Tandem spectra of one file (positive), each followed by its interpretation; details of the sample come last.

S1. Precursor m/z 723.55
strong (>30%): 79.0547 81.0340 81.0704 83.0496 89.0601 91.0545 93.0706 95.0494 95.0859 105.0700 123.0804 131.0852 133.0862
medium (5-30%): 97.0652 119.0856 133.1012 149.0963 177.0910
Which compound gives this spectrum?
Low-mass fragments fit 131.0852 C10H11+, 119.0856 C9H11+, 105.0700 C8H9+, 97.0652 C6H9O+, 95.0859 C7H11+, 95.0494 C6H7O+, 93.0706 C7H9+, 91.0545 C7H7+, 89.0601 C4H9O2+, 83.0496 C5H7O+, 81.0704 C6H9+, 81.0340 C5H5O+, 79.0547 C6H7+. Eluted at 4.8 min.

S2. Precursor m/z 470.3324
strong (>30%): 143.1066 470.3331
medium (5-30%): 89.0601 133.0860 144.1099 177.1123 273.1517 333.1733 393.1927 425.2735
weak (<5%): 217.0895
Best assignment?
Low-mass fragments fit 89.0601 C4H9O2+. Eluted at 4.8 min.

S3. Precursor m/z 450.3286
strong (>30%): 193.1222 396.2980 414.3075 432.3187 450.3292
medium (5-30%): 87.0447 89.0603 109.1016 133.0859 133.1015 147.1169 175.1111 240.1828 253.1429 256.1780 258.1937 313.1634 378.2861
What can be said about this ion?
Low-mass fragments fit 147.1169 C11H15+, 109.1016 C8H13+, 89.0603 C4H9O2+, 87.0447 C4H7O2+. Eluted at 4.8 min.

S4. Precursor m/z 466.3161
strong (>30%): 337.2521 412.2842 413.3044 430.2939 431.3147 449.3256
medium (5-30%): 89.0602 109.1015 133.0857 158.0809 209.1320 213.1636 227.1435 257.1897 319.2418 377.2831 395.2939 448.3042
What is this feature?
Low-mass fragments fit 109.1015 C8H13+, 89.0602 C4H9O2+. Eluted at 4.8 min.

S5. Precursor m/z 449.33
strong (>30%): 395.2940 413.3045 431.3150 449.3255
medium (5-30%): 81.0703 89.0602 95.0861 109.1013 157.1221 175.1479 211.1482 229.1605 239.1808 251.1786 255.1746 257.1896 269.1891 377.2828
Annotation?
Low-mass fragments fit 109.1013 C8H13+, 95.0861 C7H11+, 89.0602 C4H9O2+, 81.0703 C6H9+. Eluted at 4.8 min.

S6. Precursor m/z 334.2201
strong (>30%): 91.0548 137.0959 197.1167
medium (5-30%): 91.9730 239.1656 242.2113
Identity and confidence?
Low-mass fragments fit 91.0548 C7H7+. Eluted at 4.9 min.

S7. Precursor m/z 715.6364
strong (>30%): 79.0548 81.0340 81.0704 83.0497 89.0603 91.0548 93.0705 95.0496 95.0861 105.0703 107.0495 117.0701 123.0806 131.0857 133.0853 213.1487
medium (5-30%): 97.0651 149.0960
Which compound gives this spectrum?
Low-mass fragments fit 131.0857 C10H11+, 117.0701 C9H9+, 107.0495 C7H7O+, 105.0703 C8H9+, 97.0651 C6H9O+, 95.0861 C7H11+, 95.0496 C6H7O+, 93.0705 C7H9+, 91.0548 C7H7+, 89.0603 C4H9O2+, 83.0497 C5H7O+, 81.0704 C6H9+, 81.0340 C5H5O+, 79.0548 C6H7+. Eluted at 4.9 min.

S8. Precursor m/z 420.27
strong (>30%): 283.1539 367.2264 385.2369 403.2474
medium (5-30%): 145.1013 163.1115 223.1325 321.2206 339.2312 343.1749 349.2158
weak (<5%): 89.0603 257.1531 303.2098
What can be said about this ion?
Low-mass fragments fit 145.1013 C11H13+. Eluted at 4.9 min.

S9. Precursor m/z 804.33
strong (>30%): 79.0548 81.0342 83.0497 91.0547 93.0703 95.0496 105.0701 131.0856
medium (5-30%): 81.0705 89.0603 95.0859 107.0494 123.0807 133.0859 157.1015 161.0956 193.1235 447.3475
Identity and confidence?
Low-mass fragments fit 157.1015 C12H13+, 131.0856 C10H11+, 123.0807 C8H11O+, 107.0494 C7H7O+, 105.0701 C8H9+, 95.0859 C7H11+, 95.0496 C6H7O+, 93.0703 C7H9+, 91.0547 C7H7+, 89.0603 C4H9O2+, 83.0497 C5H7O+, 81.0705 C6H9+, 81.0342 C5H5O+, 79.0548 C6H7+. Eluted at 4.9 min.

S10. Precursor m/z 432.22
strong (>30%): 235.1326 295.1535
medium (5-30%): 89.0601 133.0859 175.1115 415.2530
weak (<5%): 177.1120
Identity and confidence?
Low-mass fragments fit 89.0601 C4H9O2+. Eluted at 4.9 min.

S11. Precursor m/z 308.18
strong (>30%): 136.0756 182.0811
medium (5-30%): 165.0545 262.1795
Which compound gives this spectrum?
Unassigned. Eluted at 4.9 min.

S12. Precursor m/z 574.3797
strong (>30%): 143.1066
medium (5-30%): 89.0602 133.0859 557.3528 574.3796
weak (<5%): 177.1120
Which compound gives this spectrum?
Low-mass fragments fit 89.0602 C4H9O2+. Eluted at 4.9 min.

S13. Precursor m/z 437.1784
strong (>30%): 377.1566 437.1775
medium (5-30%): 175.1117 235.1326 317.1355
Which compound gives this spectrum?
Not annotated. Eluted at 4.9 min.

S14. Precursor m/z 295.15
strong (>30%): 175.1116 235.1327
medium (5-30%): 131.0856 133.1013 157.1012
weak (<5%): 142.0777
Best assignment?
Low-mass fragments fit 157.1012 C12H13+, 131.0856 C10H11+. Eluted at 4.9 min.

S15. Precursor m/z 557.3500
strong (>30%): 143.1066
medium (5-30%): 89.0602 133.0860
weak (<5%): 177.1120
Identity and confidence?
Low-mass fragments fit 89.0602 C4H9O2+. Eluted at 4.9 min.

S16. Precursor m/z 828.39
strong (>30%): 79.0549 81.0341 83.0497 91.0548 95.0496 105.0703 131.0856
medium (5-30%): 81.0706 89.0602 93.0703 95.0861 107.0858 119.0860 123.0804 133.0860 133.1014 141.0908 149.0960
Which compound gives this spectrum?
Low-mass fragments fit 131.0856 C10H11+, 119.0860 C9H11+, 107.0858 C8H11+, 105.0703 C8H9+, 95.0861 C7H11+, 95.0496 C6H7O+, 93.0703 C7H9+, 91.0548 C7H7+, 89.0602 C4H9O2+, 83.0497 C5H7O+, 81.0706 C6H9+, 81.0341 C5H5O+, 79.0549 C6H7+. Eluted at 4.9 min.

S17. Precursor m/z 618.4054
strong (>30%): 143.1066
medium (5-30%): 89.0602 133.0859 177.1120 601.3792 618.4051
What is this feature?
Low-mass fragments fit 89.0602 C4H9O2+. Eluted at 4.9 min.

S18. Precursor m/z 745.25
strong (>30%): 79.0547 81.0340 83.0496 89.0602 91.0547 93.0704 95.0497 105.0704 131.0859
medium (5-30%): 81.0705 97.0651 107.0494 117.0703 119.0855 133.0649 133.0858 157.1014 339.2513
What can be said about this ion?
Low-mass fragments fit 157.1014 C12H13+, 131.0859 C10H11+, 119.0855 C9H11+, 117.0703 C9H9+, 107.0494 C7H7O+, 105.0704 C8H9+, 97.0651 C6H9O+, 95.0497 C6H7O+, 93.0704 C7H9+, 91.0547 C7H7+, 89.0602 C4H9O2+, 83.0496 C5H7O+, 81.0705 C6H9+, 81.0340 C5H5O+, 79.0547 C6H7+. Eluted at 4.9 min.

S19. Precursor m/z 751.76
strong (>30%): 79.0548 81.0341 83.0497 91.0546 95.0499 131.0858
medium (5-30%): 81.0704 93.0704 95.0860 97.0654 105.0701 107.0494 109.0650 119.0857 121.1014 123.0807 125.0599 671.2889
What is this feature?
Low-mass fragments fit 131.0858 C10H11+, 123.0807 C8H11O+, 121.1014 C9H13+, 119.0857 C9H11+, 105.0701 C8H9+, 97.0654 C6H9O+, 95.0860 C7H11+, 95.0499 C6H7O+, 93.0704 C7H9+, 91.0546 C7H7+, 83.0497 C5H7O+, 81.0704 C6H9+, 81.0341 C5H5O+, 79.0548 C6H7+. Eluted at 4.9 min.

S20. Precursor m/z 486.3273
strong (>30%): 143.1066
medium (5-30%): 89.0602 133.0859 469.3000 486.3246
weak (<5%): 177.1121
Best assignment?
Low-mass fragments fit 89.0602 C4H9O2+. Eluted at 4.9 min.

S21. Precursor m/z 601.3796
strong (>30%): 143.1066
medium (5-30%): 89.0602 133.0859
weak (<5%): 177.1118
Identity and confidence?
Low-mass fragments fit 89.0602 C4H9O2+. Eluted at 5.0 min.

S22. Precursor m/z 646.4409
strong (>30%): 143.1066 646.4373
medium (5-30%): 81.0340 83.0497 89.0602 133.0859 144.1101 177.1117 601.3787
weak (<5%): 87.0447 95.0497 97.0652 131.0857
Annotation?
Low-mass fragments fit 89.0602 C4H9O2+, 83.0497 C5H7O+, 81.0340 C5H5O+. Eluted at 5.0 min.

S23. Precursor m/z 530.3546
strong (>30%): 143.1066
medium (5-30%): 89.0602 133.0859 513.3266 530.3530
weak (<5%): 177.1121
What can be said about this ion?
Low-mass fragments fit 89.0602 C4H9O2+. Eluted at 5.0 min.

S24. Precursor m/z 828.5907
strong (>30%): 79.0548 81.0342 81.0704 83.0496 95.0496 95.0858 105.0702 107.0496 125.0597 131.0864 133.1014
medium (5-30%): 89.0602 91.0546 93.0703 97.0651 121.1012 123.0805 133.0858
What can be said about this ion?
Low-mass fragments fit 131.0864 C10H11+, 121.1012 C9H13+, 107.0496 C7H7O+, 105.0702 C8H9+, 97.0651 C6H9O+, 95.0858 C7H11+, 95.0496 C6H7O+, 93.0703 C7H9+, 91.0546 C7H7+, 89.0602 C4H9O2+, 83.0496 C5H7O+, 81.0704 C6H9+, 81.0342 C5H5O+, 79.0548 C6H7+. Eluted at 5.0 min.

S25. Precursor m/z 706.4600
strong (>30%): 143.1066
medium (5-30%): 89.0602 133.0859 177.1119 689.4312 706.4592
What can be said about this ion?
Low-mass fragments fit 89.0602 C4H9O2+. Eluted at 5.0 min.

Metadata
Species: Homo sapiens
MS platform: Q Exactive
Method: Q Exactive
Material: feces
Dataset: AMG SeedGrant
Tags: fecal, American gut, uk gut
MassIVE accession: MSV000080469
